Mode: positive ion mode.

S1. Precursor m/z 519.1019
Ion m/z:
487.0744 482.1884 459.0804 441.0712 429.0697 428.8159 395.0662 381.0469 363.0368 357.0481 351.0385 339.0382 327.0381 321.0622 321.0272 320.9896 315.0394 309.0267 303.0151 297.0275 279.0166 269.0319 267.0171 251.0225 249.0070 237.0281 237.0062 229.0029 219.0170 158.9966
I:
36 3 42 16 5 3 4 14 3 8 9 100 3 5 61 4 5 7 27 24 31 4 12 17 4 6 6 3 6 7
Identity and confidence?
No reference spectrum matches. No confident formula. Neutral losses: C2H4O2 to 459.0804, C6H12O6 to 339.0382. tR 3.0 min.

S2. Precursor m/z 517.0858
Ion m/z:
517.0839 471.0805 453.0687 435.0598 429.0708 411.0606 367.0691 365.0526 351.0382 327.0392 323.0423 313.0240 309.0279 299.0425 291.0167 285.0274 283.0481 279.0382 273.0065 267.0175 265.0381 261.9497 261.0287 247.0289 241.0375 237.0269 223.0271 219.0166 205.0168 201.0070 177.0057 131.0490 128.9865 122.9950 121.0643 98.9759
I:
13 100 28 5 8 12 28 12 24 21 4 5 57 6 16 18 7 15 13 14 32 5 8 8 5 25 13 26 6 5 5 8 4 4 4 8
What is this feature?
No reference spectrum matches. No confident formula. Neutral losses: CH2O2 to 471.0805, CH2O2 + H2O to 453.0687. tR 3.4 min.

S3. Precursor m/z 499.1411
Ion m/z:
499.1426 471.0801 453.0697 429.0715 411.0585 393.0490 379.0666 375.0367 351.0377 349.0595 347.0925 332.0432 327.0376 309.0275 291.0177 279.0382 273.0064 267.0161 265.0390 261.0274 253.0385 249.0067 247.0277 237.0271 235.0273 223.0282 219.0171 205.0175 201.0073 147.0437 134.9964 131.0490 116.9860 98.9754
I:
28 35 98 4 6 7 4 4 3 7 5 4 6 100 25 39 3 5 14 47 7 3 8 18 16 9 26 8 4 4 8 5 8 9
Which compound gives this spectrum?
Tentative composition C20H28NaO13+. This scan alone may not settle the call. Much of the strong signal is not assigned to this ion. tR 3.7 min.

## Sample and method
Species: Morinda citrifolia
Mass spectrometer: Orbitrap Fusion
Study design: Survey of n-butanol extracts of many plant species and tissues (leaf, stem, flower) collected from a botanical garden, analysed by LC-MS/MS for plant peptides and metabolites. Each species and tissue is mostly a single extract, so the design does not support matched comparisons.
Setting: botanical garden, adult live plants
Material: flower
Data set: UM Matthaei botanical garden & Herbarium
